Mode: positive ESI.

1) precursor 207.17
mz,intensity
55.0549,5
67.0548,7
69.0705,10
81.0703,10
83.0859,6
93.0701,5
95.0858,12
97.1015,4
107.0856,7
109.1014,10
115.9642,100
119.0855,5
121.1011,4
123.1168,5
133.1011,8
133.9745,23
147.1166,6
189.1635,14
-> No confident formula. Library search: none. RT = 6.2 min

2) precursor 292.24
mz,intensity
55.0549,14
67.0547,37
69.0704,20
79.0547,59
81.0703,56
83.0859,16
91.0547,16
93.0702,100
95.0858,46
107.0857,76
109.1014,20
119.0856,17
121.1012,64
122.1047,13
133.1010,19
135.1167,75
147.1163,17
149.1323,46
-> Fragments with one fitting formula: 149.1323 C11H17+, 119.0856 C9H11+, 109.1014 C8H13+, 107.0857 C8H11+, 95.0858 C7H11+, 93.0702 C7H9+, 91.0547 C7H7+, 83.0859 C6H11+, 81.0703 C6H9+, 79.0547 C6H7+, 69.0704 C5H9+, 67.0547 C5H7+, 55.0549 C4H7+. No confident formula. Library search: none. RT = 6.3 min

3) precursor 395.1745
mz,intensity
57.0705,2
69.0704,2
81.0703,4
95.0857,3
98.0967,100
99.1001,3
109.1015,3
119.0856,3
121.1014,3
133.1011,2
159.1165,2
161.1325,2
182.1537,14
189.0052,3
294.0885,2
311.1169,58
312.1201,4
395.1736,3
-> Fragments with one fitting formula: 98.0967 C6H12N+. No confident formula. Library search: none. RT = 6.3 min

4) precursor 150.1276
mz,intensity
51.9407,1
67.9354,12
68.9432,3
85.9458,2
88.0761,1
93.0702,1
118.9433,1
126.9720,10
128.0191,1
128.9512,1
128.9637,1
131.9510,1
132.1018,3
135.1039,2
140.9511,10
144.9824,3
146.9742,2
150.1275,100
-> Fragments with one fitting formula: 93.0702 C7H9+. No confident formula. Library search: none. RT = 6.3 min

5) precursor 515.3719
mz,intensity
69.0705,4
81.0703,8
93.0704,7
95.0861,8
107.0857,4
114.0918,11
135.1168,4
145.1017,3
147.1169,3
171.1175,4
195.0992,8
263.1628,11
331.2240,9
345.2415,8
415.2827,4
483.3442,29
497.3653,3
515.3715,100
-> Fragments with one fitting formula: 171.1175 C13H15+, 114.0918 C6H12NO+, 107.0857 C8H11+, 95.0861 C7H11+, 93.0704 C7H9+, 81.0703 C6H9+, 69.0705 C5H9+. No confident formula. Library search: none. RT = 6.3 min

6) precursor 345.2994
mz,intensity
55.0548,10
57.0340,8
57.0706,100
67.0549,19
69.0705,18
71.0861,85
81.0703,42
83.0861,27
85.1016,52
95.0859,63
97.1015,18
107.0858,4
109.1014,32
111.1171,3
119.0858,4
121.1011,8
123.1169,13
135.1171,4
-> Fragments with one fitting formula: 123.1169 C9H15+, 109.1014 C8H13+, 97.1015 C7H13+, 95.0859 C7H11+, 85.1016 C6H13+, 83.0861 C6H11+, 81.0703 C6H9+, 71.0861 C5H11+, 69.0705 C5H9+, 67.0549 C5H7+, 57.0340 C3H5O+, 55.0548 C4H7+. No confident formula. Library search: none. RT = 6.3 min

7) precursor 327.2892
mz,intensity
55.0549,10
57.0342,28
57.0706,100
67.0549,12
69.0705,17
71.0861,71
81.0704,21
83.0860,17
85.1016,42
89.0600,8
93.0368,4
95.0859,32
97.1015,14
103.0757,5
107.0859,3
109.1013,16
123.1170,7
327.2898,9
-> Fragments with one fitting formula: 123.1170 C9H15+, 109.1013 C8H13+, 97.1015 C7H13+, 95.0859 C7H11+, 89.0600 C4H9O2+, 85.1016 C6H13+, 83.0860 C6H11+, 81.0704 C6H9+, 71.0861 C5H11+, 69.0705 C5H9+, 67.0549 C5H7+, 57.0342 C3H5O+, 55.0549 C4H7+. No confident formula. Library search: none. RT = 6.3 min

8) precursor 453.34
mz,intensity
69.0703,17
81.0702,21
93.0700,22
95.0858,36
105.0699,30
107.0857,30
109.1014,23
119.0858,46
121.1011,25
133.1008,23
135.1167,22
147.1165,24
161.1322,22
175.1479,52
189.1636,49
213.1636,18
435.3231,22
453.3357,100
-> Fragments with one fitting formula: 161.1322 C12H17+, 119.0858 C9H11+, 109.1014 C8H13+, 107.0857 C8H11+, 105.0699 C8H9+, 95.0858 C7H11+, 93.0700 C7H9+, 81.0702 C6H9+, 69.0703 C5H9+. No confident formula. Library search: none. RT = 6.4 min

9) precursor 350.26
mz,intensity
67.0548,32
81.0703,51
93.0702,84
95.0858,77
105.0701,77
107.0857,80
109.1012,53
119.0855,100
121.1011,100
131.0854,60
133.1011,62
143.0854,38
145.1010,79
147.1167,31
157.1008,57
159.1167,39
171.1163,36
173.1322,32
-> Fragments with one fitting formula: 173.1322 C13H17+, 159.1167 C12H15+, 157.1008 C12H13+, 143.0854 C11H11+, 131.0854 C10H11+, 119.0855 C9H11+, 109.1012 C8H13+, 107.0857 C8H11+, 105.0701 C8H9+, 95.0858 C7H11+, 93.0702 C7H9+, 81.0703 C6H9+, 67.0548 C5H7+. No confident formula. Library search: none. RT = 6.4 min

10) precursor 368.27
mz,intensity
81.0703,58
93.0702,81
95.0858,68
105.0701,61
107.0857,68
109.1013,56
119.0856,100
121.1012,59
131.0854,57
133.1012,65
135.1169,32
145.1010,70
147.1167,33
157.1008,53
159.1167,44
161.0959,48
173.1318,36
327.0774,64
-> Fragments with one fitting formula: 159.1167 C12H15+, 157.1008 C12H13+, 131.0854 C10H11+, 119.0856 C9H11+, 109.1013 C8H13+, 107.0857 C8H11+, 105.0701 C8H9+, 95.0858 C7H11+, 93.0702 C7H9+, 81.0703 C6H9+. No confident formula. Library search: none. RT = 6.4 min

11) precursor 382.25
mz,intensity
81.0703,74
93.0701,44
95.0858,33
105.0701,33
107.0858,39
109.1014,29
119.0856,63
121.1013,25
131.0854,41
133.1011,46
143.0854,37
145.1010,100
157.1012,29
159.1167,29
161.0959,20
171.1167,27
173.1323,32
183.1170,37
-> Fragments with one fitting formula: 173.1323 C13H17+, 171.1167 C13H15+, 159.1167 C12H15+, 157.1012 C12H13+, 143.0854 C11H11+, 131.0854 C10H11+, 119.0856 C9H11+, 109.1014 C8H13+, 107.0858 C8H11+, 105.0701 C8H9+, 95.0858 C7H11+, 93.0701 C7H9+, 81.0703 C6H9+. No confident formula. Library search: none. RT = 6.4 min

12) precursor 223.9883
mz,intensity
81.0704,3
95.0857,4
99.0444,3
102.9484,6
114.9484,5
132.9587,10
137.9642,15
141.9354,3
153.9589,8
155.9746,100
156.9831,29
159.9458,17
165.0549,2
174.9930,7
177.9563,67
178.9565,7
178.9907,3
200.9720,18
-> Likely inorganic or metal-containing ion. RT = 6.4 min

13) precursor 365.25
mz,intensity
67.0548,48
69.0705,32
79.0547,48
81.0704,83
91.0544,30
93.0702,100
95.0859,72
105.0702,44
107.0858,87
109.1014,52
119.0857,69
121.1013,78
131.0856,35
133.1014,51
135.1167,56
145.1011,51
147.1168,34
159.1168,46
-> Fragments with one fitting formula: 159.1168 C12H15+, 131.0856 C10H11+, 119.0857 C9H11+, 109.1014 C8H13+, 107.0858 C8H11+, 105.0702 C8H9+, 95.0859 C7H11+, 93.0702 C7H9+, 91.0544 C7H7+, 81.0704 C6H9+, 79.0547 C6H7+, 69.0705 C5H9+, 67.0548 C5H7+. No confident formula. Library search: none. RT = 6.4 min

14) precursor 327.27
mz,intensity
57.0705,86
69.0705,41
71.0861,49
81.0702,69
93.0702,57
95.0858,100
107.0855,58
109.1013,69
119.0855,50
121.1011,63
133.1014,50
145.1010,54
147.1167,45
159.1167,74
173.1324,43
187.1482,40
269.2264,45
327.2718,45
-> Fragments with one fitting formula: 173.1324 C13H17+, 159.1167 C12H15+, 119.0855 C9H11+, 109.1013 C8H13+, 107.0855 C8H11+, 95.0858 C7H11+, 93.0702 C7H9+, 81.0702 C6H9+, 71.0861 C5H11+, 69.0705 C5H9+, 57.0705 C4H9+. No confident formula. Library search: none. RT = 6.4 min

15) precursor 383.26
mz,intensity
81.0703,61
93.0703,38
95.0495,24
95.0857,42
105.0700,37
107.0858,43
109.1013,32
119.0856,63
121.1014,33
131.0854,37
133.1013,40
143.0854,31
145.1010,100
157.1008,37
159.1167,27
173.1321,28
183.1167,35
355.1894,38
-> Fragments with one fitting formula: 173.1321 C13H17+, 159.1167 C12H15+, 157.1008 C12H13+, 143.0854 C11H11+, 131.0854 C10H11+, 119.0856 C9H11+, 109.1013 C8H13+, 107.0858 C8H11+, 105.0700 C8H9+, 95.0857 C7H11+, 95.0495 C6H7O+, 93.0703 C7H9+, 81.0703 C6H9+. No confident formula. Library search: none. RT = 6.4 min

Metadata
Sample origin: Euphorbiaceae
Instrument: Q-Exactive Plus
Study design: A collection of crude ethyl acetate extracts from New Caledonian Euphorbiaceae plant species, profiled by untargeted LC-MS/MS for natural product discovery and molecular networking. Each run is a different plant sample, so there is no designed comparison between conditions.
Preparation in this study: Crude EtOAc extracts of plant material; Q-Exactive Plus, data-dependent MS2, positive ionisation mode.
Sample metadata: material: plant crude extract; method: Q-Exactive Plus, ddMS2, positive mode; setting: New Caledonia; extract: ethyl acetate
Project: New Caledonian Euphorbiaceae part1
Tags: euphorbiaceae, new-caledonia
